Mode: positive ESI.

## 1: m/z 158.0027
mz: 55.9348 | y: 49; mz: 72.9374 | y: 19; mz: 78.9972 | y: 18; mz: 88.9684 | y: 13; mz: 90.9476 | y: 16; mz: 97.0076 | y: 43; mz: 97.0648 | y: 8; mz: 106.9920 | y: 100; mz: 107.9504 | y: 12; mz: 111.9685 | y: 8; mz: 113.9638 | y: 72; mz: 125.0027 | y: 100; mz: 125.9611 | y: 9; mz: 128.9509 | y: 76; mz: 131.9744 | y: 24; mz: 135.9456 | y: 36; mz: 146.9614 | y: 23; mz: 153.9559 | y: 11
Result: Probably not a sample metabolite as such: iron adduct ion, FeC5H10O2+. This scan alone may not settle the call. Retention 126 s.

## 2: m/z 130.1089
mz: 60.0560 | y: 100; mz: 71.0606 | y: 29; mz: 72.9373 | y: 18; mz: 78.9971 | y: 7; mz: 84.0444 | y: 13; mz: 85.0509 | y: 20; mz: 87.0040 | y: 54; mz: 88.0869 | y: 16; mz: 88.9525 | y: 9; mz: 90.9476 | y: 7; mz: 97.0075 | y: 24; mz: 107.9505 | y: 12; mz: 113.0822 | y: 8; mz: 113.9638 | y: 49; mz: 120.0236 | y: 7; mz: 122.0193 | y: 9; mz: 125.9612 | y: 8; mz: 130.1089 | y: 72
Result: C4H12N5+; most likely C4H11N5 as [M+H]+. No structure assigned. Retention 126 s.

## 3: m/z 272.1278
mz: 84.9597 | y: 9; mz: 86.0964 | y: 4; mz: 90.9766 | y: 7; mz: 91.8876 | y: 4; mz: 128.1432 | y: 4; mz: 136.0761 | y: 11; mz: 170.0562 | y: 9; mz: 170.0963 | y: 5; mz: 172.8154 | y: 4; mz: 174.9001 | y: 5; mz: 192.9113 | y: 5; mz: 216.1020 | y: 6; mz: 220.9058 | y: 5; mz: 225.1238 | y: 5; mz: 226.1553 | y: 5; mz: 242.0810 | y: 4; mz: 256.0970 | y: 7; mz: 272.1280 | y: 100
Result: Best ion formula, uncertain: C16H18NO3+. Retention 122 s.

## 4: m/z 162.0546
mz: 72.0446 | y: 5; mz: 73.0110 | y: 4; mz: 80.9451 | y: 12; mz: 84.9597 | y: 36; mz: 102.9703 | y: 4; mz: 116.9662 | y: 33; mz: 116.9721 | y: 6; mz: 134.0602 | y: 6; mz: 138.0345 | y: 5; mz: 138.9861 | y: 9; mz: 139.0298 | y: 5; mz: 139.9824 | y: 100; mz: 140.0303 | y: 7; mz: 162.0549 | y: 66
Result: Best ion formula, uncertain: C9H8NO2+. Much of the strong signal is not assigned to this ion. Retention 125 s.

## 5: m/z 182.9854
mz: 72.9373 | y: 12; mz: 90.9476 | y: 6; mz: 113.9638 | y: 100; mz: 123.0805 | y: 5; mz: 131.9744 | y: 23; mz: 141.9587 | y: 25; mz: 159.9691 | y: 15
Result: Reads as inorganic or metal-containing ion. Retention 130 s.

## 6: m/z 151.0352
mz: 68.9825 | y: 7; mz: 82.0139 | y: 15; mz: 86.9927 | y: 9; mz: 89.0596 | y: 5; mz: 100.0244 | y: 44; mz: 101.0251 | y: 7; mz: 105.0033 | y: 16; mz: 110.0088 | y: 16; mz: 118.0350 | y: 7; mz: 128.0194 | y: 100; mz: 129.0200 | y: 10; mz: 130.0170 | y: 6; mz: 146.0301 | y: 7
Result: Probably not a sample metabolite as such: magnesium adduct ion, MgC5H7N2O2+. Retention 122 s.

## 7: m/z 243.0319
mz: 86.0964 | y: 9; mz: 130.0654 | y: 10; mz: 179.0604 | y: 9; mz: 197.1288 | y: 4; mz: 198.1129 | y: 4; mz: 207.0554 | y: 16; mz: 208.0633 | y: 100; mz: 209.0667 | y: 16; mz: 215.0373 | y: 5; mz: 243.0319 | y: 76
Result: C13H8ClN2O+; most likely C13H7ClN2O as [M+H]+. No structure assigned. Retention 123 s.
Candidates, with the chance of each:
  Oc1c2c(n3cccc13)=c1c(Cl)cccc1=N2 as [M+H]+, p=8%
  3-chloro-2-(4-hydroxyphenyl)-2H-indazol-5-ol, Oc1ccc(-n2nc3ccc(O)cc3c2Cl)cc1 as [M+H-H2O]+, p=4%
  something else, p=88%
Assigned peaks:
  m/z 179.0604 C12H7N2+ (CHClO lost)
  m/z 207.0554 C13H7N2O+ (HCl lost)
  m/z 208.0633 C13H8N2O+•
  m/z 215.0373 C12H8ClN2+ (CO lost)
  m/z 243.0319 C13H8ClN2O+ precursor

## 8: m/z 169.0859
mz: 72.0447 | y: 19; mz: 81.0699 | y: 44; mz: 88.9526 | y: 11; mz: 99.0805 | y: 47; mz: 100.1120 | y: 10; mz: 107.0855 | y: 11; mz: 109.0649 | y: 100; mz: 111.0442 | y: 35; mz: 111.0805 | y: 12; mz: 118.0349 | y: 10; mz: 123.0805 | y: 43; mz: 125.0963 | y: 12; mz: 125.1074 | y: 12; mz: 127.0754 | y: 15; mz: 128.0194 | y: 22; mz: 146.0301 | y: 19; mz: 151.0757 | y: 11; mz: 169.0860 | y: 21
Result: C9H13O3+; most likely C9H12O3 as [M+H]+. No structure assigned. Retention 128 s.
Candidates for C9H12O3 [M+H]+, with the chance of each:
  3-methyl-2-(3-oxobutyl)-2H-furan-5-one, CC(=O)CCC1OC(=O)C=C1C, p=13%
  3,5-dimethyl-5-(2-oxopropyl)furan-2-one, CC(=O)CC1(C)C=C(C)C(=O)O1, p=5%
  CC(=O)CCC1=C(C)COC1=O (in silico), p=4%
  something else, p=78%
Assigned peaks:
  m/z 81.0699 C6H9+ (C3H4O3 lost)
  m/z 99.0805 C6H11O+ (C3H2O2 lost)
  m/z 107.0855 C8H11+ (CH2O3 lost)
  m/z 109.0649 C7H9O+ (C2H4O2 lost)
  m/z 111.0442 C6H7O2+ (C3H6O lost)
  m/z 111.0805 C7H11O+ (C2H2O2 lost)
  m/z 123.0805 C8H11O+ (CH2O2 lost)
  m/z 125.0963 C8H13O+ (CO2 lost)
  m/z 127.0754 C7H11O2+ (C2H2O lost)
  m/z 151.0757 C9H11O2+ (H2O lost)
  m/z 169.0860 C9H13O3+ precursor

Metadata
Organism or sample type: Homo sapiens
Mass spectrometer: Q Exactive
Sample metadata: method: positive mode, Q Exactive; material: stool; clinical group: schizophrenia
Study: Schizophrenia and aging study
